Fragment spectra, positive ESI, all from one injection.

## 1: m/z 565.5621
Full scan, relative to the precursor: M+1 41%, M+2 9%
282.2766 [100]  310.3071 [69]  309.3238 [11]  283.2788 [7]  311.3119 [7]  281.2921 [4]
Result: Likely N-[2-(hexadecanoylamino)ethyl]octadecanamide, CCCCCCCCCCCCCCCCCC(=O)NCCNC(=O)CCCCCCCCCCCCCCC or a close isomer (C36H72N2O2, [M+H]+). RT = 0.4 min Energy setting: 43.
Chance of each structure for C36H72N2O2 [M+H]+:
N-[2-(hexadecanoylamino)ethyl]octadecanamide, CCCCCCCCCCCCCCCCCC(=O)NCCNC(=O)CCCCCCCCCCCCCCC (0.72)
other (0.28)
Annotated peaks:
m/z 282.2766 C18H36NO+
m/z 309.3238 C20H41N2+
m/z 310.3071 C20H40NO+

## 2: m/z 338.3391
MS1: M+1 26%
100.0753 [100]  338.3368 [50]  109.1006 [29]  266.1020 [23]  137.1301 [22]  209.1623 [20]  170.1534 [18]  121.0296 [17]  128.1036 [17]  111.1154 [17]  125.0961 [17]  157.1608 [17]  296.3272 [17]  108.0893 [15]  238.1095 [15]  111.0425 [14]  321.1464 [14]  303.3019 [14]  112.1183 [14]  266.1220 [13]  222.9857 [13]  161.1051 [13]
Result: Tentative composition C22H44NO+. RT = 0.4 min Energy setting: 24.6.

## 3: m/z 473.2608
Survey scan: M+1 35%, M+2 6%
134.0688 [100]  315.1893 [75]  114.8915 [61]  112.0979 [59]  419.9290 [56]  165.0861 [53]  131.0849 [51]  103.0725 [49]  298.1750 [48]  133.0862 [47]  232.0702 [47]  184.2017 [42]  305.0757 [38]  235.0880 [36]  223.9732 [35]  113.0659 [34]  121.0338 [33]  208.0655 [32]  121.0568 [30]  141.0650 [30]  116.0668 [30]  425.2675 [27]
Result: By mass alone: 141.0650 C6H9N2O2+, 131.0849 C10H11+. No formula scored well. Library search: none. RT = 0.4 min Energy setting: 35.4.

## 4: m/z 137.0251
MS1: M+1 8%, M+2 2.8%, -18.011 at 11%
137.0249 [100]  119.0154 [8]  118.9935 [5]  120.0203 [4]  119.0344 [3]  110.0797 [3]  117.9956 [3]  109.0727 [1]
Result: Neutral losses: H2O to 119.0154. No formula scored well. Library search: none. RT = 0.4 min Energy setting: 8.5.

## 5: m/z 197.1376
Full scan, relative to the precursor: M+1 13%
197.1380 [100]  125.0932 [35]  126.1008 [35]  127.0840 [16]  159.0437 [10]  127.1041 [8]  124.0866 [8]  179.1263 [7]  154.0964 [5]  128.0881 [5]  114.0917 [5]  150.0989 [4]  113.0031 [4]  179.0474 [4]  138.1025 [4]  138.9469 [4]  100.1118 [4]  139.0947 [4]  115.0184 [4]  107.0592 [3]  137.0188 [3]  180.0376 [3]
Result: Neutral losses: H2O to 179.1263. By mass alone: 154.0964 C7H12N3O+, 126.1008 C6H12N3+, 107.0592 C6H7N2+. No formula scored well. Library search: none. RT = 0.4 min Energy setting: 13.

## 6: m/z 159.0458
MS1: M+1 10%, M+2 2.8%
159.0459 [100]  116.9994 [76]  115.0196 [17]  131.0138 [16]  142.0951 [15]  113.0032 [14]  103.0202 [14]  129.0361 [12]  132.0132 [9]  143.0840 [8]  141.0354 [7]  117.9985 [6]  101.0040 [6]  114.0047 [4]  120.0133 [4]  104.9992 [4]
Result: Neutral losses: C2H4 to 131.0138, CH2O to 129.0361, C3H6 to 116.9994, C2H6O to 113.0032. Candidate ion formulas, none certain: C7H11O2S+ 0.80. Assuming C7H11O2S+: assigned ions: 141.0354 C7H9OS+, 129.0361 C6H9OS+, 116.9994 C4H5O2S+, 115.0196 C5H7OS+, 104.9992 C3H5O2S+, 103.0202 C4H7OS+, 101.0040 C4H5OS+. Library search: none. RT = 0.4 min Energy setting: 10.

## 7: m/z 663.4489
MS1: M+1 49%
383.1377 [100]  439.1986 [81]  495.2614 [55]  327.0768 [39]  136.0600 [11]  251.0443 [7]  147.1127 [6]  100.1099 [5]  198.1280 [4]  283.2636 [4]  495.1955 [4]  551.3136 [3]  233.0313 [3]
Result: Likely Tris(2,4-di-tert-butylphenyl)phosphate, CC(C)(C)c1ccc(OP(=O)(Oc2ccc(C(C)(C)C)cc2C(C)(C)C)Oc2ccc(C(C)(C)C)cc2C(C)(C)C)c(C(C)(C)C)c1 or a close isomer (C42H63O4P, [M+H]+). RT = 0.4 min Energy setting: 51.
Chance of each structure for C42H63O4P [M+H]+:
Tris(2,4-di-tert-butylphenyl)phosphate, CC(C)(C)c1ccc(OP(=O)(Oc2ccc(C(C)(C)C)cc2C(C)(C)C)Oc2ccc(C(C)(C)C)cc2C(C)(C)C)c(C(C)(C)C)c1 (0.41)
tris(3,5-ditert-butylphenyl) phosphate, CC(C)(C)c1cc(OP(=O)(Oc2cc(C(C)(C)C)cc(C(C)(C)C)c2)Oc2cc(C(C)(C)C)cc(C(C)(C)C)c2)cc(C(C)(C)C)c1 (0.03)
other (0.56)
Annotated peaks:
m/z 251.0443 C12H12O4P+
m/z 383.1377 C22H24O4P+
m/z 439.1986 C26H32O4P+
m/z 495.2614 C30H40O4P+

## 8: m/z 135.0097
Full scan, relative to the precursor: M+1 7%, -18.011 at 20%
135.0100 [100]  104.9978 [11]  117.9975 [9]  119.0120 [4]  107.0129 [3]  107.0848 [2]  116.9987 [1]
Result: Neutral losses: H2O to 116.9987. No formula scored well. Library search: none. RT = 0.4 min Energy setting: 8.

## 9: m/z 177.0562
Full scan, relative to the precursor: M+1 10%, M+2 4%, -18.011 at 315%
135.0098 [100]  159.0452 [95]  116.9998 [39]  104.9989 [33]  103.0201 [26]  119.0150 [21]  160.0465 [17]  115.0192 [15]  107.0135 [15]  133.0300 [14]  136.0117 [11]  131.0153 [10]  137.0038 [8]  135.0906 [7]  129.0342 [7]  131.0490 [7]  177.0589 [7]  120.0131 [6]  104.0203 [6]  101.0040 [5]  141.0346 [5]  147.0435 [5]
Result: Probably not a sample metabolite as such: aluminium adduct ion, AlC5H12NO4+. RT = 0.4 min Energy setting: 11.7.

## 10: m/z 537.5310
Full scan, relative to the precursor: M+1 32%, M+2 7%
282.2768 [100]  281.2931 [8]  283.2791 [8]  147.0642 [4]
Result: Tentatively N-[2-(hexadecanoylamino)ethyl]hexadecanamide, CCCCCCCCCCCCCCCC(=O)NCCNC(=O)CCCCCCCCCCCCCCC or a related isomer (C34H68N2O2, [M+H]+). Class: Fatty Acyls. RT = 0.5 min Energy setting: 41.
Chance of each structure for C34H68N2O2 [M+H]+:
N-[2-(hexadecanoylamino)ethyl]hexadecanamide, CCCCCCCCCCCCCCCC(=O)NCCNC(=O)CCCCCCCCCCCCCCC (0.66)
other (0.34)
Annotated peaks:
m/z 281.2931 C18H37N2+
m/z 282.2768 C18H36NO+

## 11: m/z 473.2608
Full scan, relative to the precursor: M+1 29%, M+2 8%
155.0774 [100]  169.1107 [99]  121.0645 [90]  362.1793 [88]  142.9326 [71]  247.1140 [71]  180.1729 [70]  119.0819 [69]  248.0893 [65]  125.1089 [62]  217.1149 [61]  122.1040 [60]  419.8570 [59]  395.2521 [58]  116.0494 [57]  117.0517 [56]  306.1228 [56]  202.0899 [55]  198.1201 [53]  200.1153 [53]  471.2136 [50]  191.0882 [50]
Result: No formula scored well. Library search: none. RT = 0.5 min Energy setting: 35.4.

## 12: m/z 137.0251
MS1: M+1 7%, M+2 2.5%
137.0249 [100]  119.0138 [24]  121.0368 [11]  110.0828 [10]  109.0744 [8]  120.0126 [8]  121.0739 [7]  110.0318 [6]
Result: Tentative composition C4H9O3S+. A better scan would help confirm this. RT = 0.5 min Energy setting: 8.5.

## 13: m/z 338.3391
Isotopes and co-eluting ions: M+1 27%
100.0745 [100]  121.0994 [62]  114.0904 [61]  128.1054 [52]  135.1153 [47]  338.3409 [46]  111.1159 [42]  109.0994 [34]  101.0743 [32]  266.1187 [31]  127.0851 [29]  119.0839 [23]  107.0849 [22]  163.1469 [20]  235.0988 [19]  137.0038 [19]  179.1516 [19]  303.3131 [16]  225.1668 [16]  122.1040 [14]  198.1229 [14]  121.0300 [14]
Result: Tentative composition C22H44NO+. RT = 0.5 min Energy setting: 24.6.
Annotated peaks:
m/z 100.0745 C5H10NO+
m/z 107.0849 C8H11+
m/z 109.0994 C8H13+
m/z 111.1159 C8H15+
m/z 114.0904 C6H12NO+
m/z 119.0839 C9H11+
m/z 121.0994 C9H13+
m/z 128.1054 C7H14NO+
m/z 135.1153 C10H15+
m/z 163.1469 C12H19+
m/z 338.3409 precursor

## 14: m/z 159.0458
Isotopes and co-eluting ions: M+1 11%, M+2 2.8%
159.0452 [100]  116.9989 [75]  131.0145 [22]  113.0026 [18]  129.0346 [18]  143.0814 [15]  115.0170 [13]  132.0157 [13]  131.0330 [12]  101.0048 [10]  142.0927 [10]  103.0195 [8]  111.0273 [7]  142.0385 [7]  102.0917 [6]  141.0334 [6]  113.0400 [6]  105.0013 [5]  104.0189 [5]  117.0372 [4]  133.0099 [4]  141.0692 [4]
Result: Neutral losses: C2H4 to 131.0145, CH2O to 129.0346, C3H6 to 116.9989. Candidate ion formulas, none certain: C7H11O2S+ 0.38. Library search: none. RT = 0.6 min Energy setting: 10.

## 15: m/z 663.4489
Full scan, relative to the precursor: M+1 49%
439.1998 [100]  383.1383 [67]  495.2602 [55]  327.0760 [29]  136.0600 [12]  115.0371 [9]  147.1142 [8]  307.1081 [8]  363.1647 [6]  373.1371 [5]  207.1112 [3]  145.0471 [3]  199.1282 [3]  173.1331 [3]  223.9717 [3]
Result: Likely Tris(2,4-di-tert-butylphenyl)phosphate, CC(C)(C)c1ccc(OP(=O)(Oc2ccc(C(C)(C)C)cc2C(C)(C)C)Oc2ccc(C(C)(C)C)cc2C(C)(C)C)c(C(C)(C)C)c1 or a close isomer (C42H63O4P, [M+H]+). RT = 0.6 min Energy setting: 51.
Chance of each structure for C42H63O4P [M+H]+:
Tris(2,4-di-tert-butylphenyl)phosphate, CC(C)(C)c1ccc(OP(=O)(Oc2ccc(C(C)(C)C)cc2C(C)(C)C)Oc2ccc(C(C)(C)C)cc2C(C)(C)C)c(C(C)(C)C)c1 (0.41)
tris(3,5-ditert-butylphenyl) phosphate, CC(C)(C)c1cc(OP(=O)(Oc2cc(C(C)(C)C)cc(C(C)(C)C)c2)Oc2cc(C(C)(C)C)cc(C(C)(C)C)c2)cc(C(C)(C)C)c1 (0.03)
other (0.56)
Annotated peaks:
m/z 307.1081 C23H15O+
m/z 327.0760 C18H16O4P+
m/z 383.1383 C22H24O4P+
m/z 439.1998 C26H32O4P+
m/z 495.2602 C30H40O4P+

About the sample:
Source: Homo sapiens
MS platform: Agilent 6550 QTOF
Sample metadata: material: follicular fluid; clinical group: unexplained infertility; method: HILIC positive mode; sample source: Follicular fluid; fertility status: UI
Dataset: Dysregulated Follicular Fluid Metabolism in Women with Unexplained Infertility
